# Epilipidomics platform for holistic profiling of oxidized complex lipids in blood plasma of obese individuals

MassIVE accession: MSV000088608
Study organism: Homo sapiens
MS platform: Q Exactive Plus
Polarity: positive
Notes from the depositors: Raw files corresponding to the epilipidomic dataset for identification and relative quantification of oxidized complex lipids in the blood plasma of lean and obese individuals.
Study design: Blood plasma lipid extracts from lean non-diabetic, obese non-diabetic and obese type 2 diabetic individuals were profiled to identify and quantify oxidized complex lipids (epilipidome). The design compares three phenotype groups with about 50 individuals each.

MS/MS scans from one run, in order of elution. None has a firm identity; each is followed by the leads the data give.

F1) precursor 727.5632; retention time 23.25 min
1. [67.0550, 278] "C5H7+"
2. [69.0706, 225] "C5H9+"
3. [81.0705, 374] "C6H9+"
4. [90.9772, 241]
5. [93.0704, 232] "C7H9+"
6. [95.0861, 564] "C7H11+"
7. [105.0705, 224] "C8H9+"
8. [107.0861, 259] "C8H11+"
9. [109.1015, 386] "C8H13+"
10. [121.1013, 228]
11. [133.1012, 231]
12. [135.1169, 252]
13. [147.1169, 429]
14. [161.1322, 267] "C12H17+"
15. [245.1146, 400]
16. [271.1314, 323] "C15H20NaO3+"
17. [341.2093, 750] "C20H30NaO3+"
18. [359.2191, 1000]
Annotation: Ion formula probably C47H76NaO4+.

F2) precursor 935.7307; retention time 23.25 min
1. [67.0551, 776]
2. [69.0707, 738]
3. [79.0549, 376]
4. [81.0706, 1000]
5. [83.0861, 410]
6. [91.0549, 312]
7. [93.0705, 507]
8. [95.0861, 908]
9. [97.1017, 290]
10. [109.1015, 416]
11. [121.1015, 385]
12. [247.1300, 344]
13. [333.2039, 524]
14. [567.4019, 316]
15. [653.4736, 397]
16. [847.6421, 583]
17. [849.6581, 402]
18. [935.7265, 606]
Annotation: Fragments with one fitting formula: 109.1015 C8H13+, 97.1017 C7H13+, 95.0861 C7H11+, 93.0705 C7H9+, 91.0549 C7H7+, 83.0861 C6H11+, 81.0706 C6H9+, 79.0549 C6H7+, 69.0707 C5H9+, 67.0551 C5H7+. Commonly read as 91.0549 (benzyl or tropylium), though other structures fit.

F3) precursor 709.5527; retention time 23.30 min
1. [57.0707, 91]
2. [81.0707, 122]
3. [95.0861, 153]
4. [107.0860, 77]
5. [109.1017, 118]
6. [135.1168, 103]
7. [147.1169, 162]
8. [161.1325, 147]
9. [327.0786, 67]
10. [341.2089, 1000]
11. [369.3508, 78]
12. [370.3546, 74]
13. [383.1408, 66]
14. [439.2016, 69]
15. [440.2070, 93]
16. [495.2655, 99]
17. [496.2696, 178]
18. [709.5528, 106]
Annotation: Fragments with one fitting formula: 109.1017 C8H13+, 107.0860 C8H11+, 95.0861 C7H11+, 81.0707 C6H9+, 57.0707 C4H9+.

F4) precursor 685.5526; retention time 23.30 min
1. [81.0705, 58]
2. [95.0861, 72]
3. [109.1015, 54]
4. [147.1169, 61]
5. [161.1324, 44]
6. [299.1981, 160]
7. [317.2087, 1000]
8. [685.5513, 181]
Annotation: Ion formula probably C45H74NaO3+.

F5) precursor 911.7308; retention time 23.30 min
1. [67.0550, 713] "C5H7+"
2. [69.0707, 636] "C5H9+"
3. [71.0863, 520] "C5H11+"
4. [79.0550, 400] "C6H7+"
5. [81.0705, 933] "C6H9+"
6. [83.0862, 563] "C6H11+"
7. [85.1018, 298] "C6H13+"
8. [93.0705, 397] "C7H9+"
9. [95.0861, 1000] "C7H11+"
10. [97.1018, 365] "C7H13+"
11. [107.0858, 344] "C8H11+"
12. [109.1016, 519] "C8H13+"
13. [121.1012, 275]
14. [135.1170, 318]
15. [317.2087, 302]
16. [797.6256, 389]
17. [823.6387, 273]
18. [893.7221, 310] "C55H98NaO7+ loss of H2O"
Annotation: Ion formula probably C55H100NaO8+. This ion alone may not settle the call.

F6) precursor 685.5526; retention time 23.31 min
1. [67.0551, 350] "C5H7+"
2. [69.0707, 395] "C5H9+"
3. [81.0706, 903] "C6H9+"
4. [83.0862, 349] "C6H11+"
5. [93.0705, 427] "C7H9+"
6. [95.0861, 909] "C7H11+"
7. [105.0703, 386] "C8H9+"
8. [107.0859, 415] "C8H11+"
9. [109.1015, 676] "C8H13+"
10. [119.0858, 350] "C9H11+"
11. [121.1016, 313]
12. [135.1169, 489]
13. [147.1168, 678]
14. [161.1324, 519] "C12H17+"
15. [301.2139, 505]
16. [317.2087, 738]
17. [318.2120, 1000]
18. [319.2192, 774]
Annotation: Ion formula probably C45H74NaO3+. Likely class: Steroids and steroid derivatives. This scan alone may not settle the call.

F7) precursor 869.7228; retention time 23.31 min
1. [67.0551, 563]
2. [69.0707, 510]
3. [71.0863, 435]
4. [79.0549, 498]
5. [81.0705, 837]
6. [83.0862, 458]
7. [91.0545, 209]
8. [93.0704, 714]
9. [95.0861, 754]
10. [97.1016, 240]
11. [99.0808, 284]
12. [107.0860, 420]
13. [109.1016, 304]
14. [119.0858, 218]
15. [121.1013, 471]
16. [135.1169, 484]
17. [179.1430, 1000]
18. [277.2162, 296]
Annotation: Fragments with one fitting formula: 119.0858 C9H11+, 109.1016 C8H13+, 107.0860 C8H11+, 99.0808 C6H11O+, 97.1016 C7H13+, 95.0861 C7H11+, 93.0704 C7H9+, 91.0545 C7H7+, 83.0862 C6H11+, 81.0705 C6H9+, 79.0549 C6H7+, 71.0863 C5H11+, 69.0707 C5H9+, 67.0551 C5H7+. Commonly read as 91.0545 (benzyl or tropylium), though other structures fit.

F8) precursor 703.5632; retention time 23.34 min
1. [67.0550, 203] "C5H7+"
2. [69.0707, 207] "C5H9+"
3. [81.0706, 486] "C6H9+"
4. [93.0704, 239] "C7H9+"
5. [95.0860, 557] "C7H11+"
6. [105.0703, 269] "C8H9+"
7. [107.0860, 198] "C8H11+"
8. [109.1016, 404] "C8H13+"
9. [121.1013, 207]
10. [133.1011, 219]
11. [135.1171, 219]
12. [147.1169, 421]
13. [161.1324, 333] "C12H17+"
14. [209.1147, 343]
15. [221.1148, 1000] "C11H18NaO3+"
16. [247.1300, 329]
17. [317.2084, 628]
18. [335.2181, 358]
Annotation: Ion formula probably C45H76NaO4+. This ion alone may not settle the call.

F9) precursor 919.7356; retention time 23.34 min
1. [67.0551, 441] "C5H7+"
2. [69.0707, 252] "C5H9+"
3. [73.0476, 349]
4. [79.0549, 214] "C6H7+"
5. [81.0706, 469] "C6H9+"
6. [83.0863, 202] "C6H11+"
7. [91.0581, 1000]
8. [93.0704, 267] "C7H9+"
9. [95.0861, 447] "C7H11+"
10. [109.1015, 188] "C8H13+"
11. [225.0428, 293]
12. [285.0075, 227]
13. [287.0062, 178]
14. [299.0617, 290]
15. [301.0592, 186]
16. [637.4790, 417]
17. [639.4955, 192]
18. [919.7347, 628] "C57H100NaO7+ (precursor)"
Annotation: Ion formula probably C57H100NaO7+. This ion alone may not settle the call.

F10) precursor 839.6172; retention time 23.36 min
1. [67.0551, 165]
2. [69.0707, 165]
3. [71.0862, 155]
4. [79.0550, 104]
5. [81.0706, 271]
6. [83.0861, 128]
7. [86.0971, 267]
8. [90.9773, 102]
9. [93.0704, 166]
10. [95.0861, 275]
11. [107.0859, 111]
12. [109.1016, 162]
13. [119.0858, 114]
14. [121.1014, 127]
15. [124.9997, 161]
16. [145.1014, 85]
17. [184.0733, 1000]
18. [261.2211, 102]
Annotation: Fragments with one fitting formula: 145.1014 C11H13+, 119.0858 C9H11+, 109.1016 C8H13+, 107.0859 C8H11+, 95.0861 C7H11+, 93.0704 C7H9+, 86.0971 C5H12N+, 83.0861 C6H11+, 81.0706 C6H9+, 79.0550 C6H7+, 71.0862 C5H11+, 69.0707 C5H9+, 67.0551 C5H7+.

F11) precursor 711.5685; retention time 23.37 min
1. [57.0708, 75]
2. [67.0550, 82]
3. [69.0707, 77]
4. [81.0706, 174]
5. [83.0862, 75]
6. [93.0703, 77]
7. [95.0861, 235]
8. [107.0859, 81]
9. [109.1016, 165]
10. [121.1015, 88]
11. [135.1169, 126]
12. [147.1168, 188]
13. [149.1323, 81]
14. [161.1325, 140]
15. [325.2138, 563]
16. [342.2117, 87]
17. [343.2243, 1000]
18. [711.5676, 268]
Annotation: Ion formula probably C47H76NaO3+.

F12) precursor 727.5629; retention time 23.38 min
1. [69.0707, 137] "C5H9+"
2. [81.0705, 305] "C6H9+"
3. [83.0861, 137] "C6H11+"
4. [95.0861, 352] "C7H11+"
5. [105.0704, 163] "C8H9+"
6. [109.1015, 313] "C8H13+"
7. [135.1169, 202]
8. [147.1167, 312]
9. [149.1326, 145] "C11H17+"
10. [161.1324, 269] "C12H17+"
11. [175.1484, 149] "C13H19+"
12. [191.0679, 1000] "C9H12NaO3+"
13. [231.0992, 638] "C12H16NaO3+"
14. [271.1299, 273]
15. [341.2086, 213]
16. [359.2192, 718]
17. [369.3521, 143]
18. [559.4120, 231]
Annotation: Tentatively the lipid CE 20:4;O2 (C47H76O4, [M+Na]+).

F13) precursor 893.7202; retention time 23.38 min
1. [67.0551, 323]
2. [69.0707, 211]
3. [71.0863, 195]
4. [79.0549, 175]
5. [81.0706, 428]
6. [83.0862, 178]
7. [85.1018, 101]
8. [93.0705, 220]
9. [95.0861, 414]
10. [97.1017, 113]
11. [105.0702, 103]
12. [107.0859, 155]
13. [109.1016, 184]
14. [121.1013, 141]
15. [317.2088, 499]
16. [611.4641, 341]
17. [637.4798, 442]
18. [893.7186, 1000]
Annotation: Fragments with one fitting formula: 109.1016 C8H13+, 107.0859 C8H11+, 105.0702 C8H9+, 97.1017 C7H13+, 95.0861 C7H11+, 93.0705 C7H9+, 85.1018 C6H13+, 83.0862 C6H11+, 81.0706 C6H9+, 79.0549 C6H7+, 71.0863 C5H11+, 69.0707 C5H9+, 67.0551 C5H7+.

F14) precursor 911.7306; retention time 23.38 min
1. [67.0551, 797] "C5H7+"
2. [69.0707, 638] "C5H9+"
3. [71.0863, 451] "C5H11+"
4. [79.0550, 357] "C6H7+"
5. [81.0706, 1000] "C6H9+"
6. [83.0862, 598] "C6H11+"
7. [85.1020, 245] "C6H13+"
8. [93.0704, 453] "C7H9+"
9. [95.0860, 939] "C7H11+"
10. [97.1017, 319] "C7H13+"
11. [107.0859, 353] "C8H11+"
12. [109.1017, 473] "C8H13+"
13. [135.1167, 321]
14. [317.2089, 303] "C18H30NaO3+"
15. [541.3868, 213] "C32H54NaO5+"
16. [671.5249, 210]
17. [797.6277, 294] "C48H86NaO7+"
18. [823.6437, 315] "C50H88NaO7+ loss of C5H12O"
Annotation: Ion formula probably C55H100NaO8+. This ion alone may not settle the call.

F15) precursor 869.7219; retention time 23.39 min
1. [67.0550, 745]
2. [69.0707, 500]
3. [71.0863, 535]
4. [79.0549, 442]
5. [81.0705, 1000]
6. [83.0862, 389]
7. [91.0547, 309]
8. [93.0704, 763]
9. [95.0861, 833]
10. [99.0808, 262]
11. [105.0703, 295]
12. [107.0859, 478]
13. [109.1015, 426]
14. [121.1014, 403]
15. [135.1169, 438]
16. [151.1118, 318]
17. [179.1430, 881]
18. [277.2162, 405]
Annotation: Fragments with one fitting formula: 109.1015 C8H13+, 107.0859 C8H11+, 105.0703 C8H9+, 99.0808 C6H11O+, 95.0861 C7H11+, 93.0704 C7H9+, 91.0547 C7H7+, 83.0862 C6H11+, 81.0705 C6H9+, 79.0549 C6H7+, 71.0863 C5H11+, 69.0707 C5H9+, 67.0550 C5H7+. Commonly read as 91.0547 (benzyl or tropylium), though other structures fit.

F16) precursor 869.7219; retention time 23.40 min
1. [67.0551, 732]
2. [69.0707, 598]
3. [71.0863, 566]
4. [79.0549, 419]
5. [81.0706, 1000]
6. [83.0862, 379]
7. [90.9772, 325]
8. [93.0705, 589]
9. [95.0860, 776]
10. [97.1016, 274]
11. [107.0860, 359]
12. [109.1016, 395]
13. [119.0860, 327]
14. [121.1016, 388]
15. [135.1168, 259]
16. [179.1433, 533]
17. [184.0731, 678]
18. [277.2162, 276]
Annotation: Fragments with one fitting formula: 119.0860 C9H11+, 109.1016 C8H13+, 107.0860 C8H11+, 97.1016 C7H13+, 95.0860 C7H11+, 93.0705 C7H9+, 83.0862 C6H11+, 81.0706 C6H9+, 79.0549 C6H7+, 71.0863 C5H11+, 69.0707 C5H9+, 67.0551 C5H7+.

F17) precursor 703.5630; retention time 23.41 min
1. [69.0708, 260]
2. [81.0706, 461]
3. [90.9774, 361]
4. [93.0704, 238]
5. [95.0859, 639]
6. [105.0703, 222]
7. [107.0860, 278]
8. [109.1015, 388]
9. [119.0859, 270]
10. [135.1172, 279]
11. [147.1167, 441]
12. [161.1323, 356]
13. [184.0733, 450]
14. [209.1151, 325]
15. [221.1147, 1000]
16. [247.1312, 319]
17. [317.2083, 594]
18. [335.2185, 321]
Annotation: Fragments with one fitting formula: 119.0859 C9H11+, 109.1015 C8H13+, 107.0860 C8H11+, 105.0703 C8H9+, 95.0859 C7H11+, 93.0704 C7H9+, 81.0706 C6H9+.

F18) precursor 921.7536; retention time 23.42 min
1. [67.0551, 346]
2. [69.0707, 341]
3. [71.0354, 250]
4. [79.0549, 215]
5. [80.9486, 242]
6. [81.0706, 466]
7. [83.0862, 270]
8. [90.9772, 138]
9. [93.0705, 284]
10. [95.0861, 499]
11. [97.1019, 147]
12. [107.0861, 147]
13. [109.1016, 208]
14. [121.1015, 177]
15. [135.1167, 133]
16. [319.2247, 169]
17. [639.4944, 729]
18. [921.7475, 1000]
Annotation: Fragments with one fitting formula: 109.1016 C8H13+, 107.0861 C8H11+, 97.1019 C7H13+, 95.0861 C7H11+, 93.0705 C7H9+, 83.0862 C6H11+, 81.0706 C6H9+, 79.0549 C6H7+, 69.0707 C5H9+, 67.0551 C5H7+.

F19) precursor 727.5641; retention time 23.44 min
1. [69.0707, 100] "C5H9+"
2. [81.0706, 166] "C6H9+"
3. [83.0863, 90] "C6H11+"
4. [95.0860, 239] "C7H11+"
5. [105.0703, 93] "C8H9+"
6. [109.1017, 175] "C8H13+"
7. [119.0856, 100] "C9H11+"
8. [133.1011, 95]
9. [135.1167, 131]
10. [147.1168, 256]
11. [149.1330, 84] "C11H17+"
12. [161.1324, 162] "C12H17+"
13. [191.0679, 1000] "C9H12NaO3+"
14. [231.0991, 422]
15. [341.2097, 122] "C20H30NaO3+"
16. [359.2194, 539] "C20H32NaO4+"
17. [559.4135, 209] "C36H56NaO3+"
18. [599.4442, 103] "C39H60NaO3+"
Annotation: Tentatively the lipid CE 20:4;O2 (C47H76O4, [M+Na]+).

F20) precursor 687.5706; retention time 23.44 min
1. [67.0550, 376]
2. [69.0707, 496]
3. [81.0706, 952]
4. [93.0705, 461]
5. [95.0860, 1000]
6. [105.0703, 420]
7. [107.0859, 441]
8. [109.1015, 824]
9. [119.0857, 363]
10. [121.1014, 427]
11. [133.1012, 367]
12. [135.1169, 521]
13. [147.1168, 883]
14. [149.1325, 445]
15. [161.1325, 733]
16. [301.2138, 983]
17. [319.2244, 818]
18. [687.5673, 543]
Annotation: Fragments with one fitting formula: 119.0857 C9H11+, 109.1015 C8H13+, 107.0859 C8H11+, 105.0703 C8H9+, 95.0860 C7H11+, 93.0705 C7H9+, 81.0706 C6H9+, 69.0707 C5H9+, 67.0550 C5H7+.

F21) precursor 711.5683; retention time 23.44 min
1. [69.0707, 248] "C5H9+"
2. [81.0705, 549] "C6H9+"
3. [83.0862, 352] "C6H11+"
4. [93.0705, 248] "C7H9+"
5. [95.0861, 715] "C7H11+"
6. [105.0703, 260] "C8H9+"
7. [107.0859, 267] "C8H11+"
8. [109.1015, 571] "C8H13+"
9. [121.1014, 260]
10. [135.1169, 421]
11. [147.1168, 738]
12. [161.1325, 543] "C12H17+"
13. [175.1480, 273] "C13H19+"
14. [325.2138, 756]
15. [343.2243, 1000]
16. [369.3513, 258]
17. [370.3549, 293]
18. [711.5684, 361] "C47H76NaO3+ (precursor)"
Annotation: Ion formula probably C47H76NaO3+.

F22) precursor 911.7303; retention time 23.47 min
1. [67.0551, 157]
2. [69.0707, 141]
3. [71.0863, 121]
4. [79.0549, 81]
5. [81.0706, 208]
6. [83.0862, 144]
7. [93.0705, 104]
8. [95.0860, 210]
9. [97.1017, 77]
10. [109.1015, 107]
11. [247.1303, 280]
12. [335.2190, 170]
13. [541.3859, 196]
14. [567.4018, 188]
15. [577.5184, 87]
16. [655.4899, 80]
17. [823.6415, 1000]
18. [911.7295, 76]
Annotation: Fragments with one fitting formula: 109.1015 C8H13+, 97.1017 C7H13+, 95.0860 C7H11+, 93.0705 C7H9+, 83.0862 C6H11+, 81.0706 C6H9+, 79.0549 C6H7+, 71.0863 C5H11+, 69.0707 C5H9+, 67.0551 C5H7+.

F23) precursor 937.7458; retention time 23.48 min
1. [67.0551, 257] "C5H7+"
2. [69.0707, 244] "C5H9+"
3. [79.0549, 149] "C6H7+"
4. [81.0705, 307] "C6H9+"
5. [83.0862, 210] "C6H11+"
6. [93.0704, 195] "C7H9+"
7. [95.0860, 294] "C7H11+"
8. [97.1017, 140] "C7H13+"
9. [107.0859, 107] "C8H11+"
10. [109.1015, 166] "C8H13+"
11. [121.1014, 120]
12. [135.1169, 99]
13. [247.1304, 304]
14. [335.2187, 147]
15. [567.4020, 392]
16. [655.4901, 149]
17. [849.6570, 1000]
18. [937.7446, 103] "C57H102NaO8+ (precursor)"
Annotation: Ion formula probably C57H102NaO8+.

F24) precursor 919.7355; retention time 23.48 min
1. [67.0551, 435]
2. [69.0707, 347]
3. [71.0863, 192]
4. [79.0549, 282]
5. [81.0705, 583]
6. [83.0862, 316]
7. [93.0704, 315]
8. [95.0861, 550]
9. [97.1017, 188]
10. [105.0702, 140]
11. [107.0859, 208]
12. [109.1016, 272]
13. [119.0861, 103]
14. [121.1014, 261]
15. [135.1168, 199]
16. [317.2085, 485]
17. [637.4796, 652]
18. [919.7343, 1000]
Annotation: Fragments with one fitting formula: 119.0861 C9H11+, 109.1016 C8H13+, 107.0859 C8H11+, 105.0702 C8H9+, 97.1017 C7H13+, 95.0861 C7H11+, 93.0704 C7H9+, 83.0862 C6H11+, 81.0705 C6H9+, 79.0549 C6H7+, 71.0863 C5H11+, 69.0707 C5H9+, 67.0551 C5H7+.

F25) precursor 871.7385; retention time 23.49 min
1. [67.0550, 856] "C5H7+"
2. [69.0706, 605] "C5H9+"
3. [71.0863, 470] "C5H11+"
4. [79.0549, 410] "C6H7+"
5. [81.0705, 1000] "C6H9+"
6. [83.0862, 451] "C6H11+"
7. [85.1018, 259] "C6H13+"
8. [91.0548, 283] "C7H7+"
9. [93.0704, 509] "C7H9+"
10. [95.0496, 255] "C6H7O+"
11. [95.0860, 933] "C7H11+"
12. [97.1016, 300] "C7H13+"
13. [105.0703, 292] "C8H9+"
14. [107.0859, 328] "C8H11+"
15. [109.1015, 446] "C8H13+"
16. [121.1014, 325]
17. [135.1169, 233]
18. [277.2160, 395]
Annotation: Ion formula probably C55H99O7+.
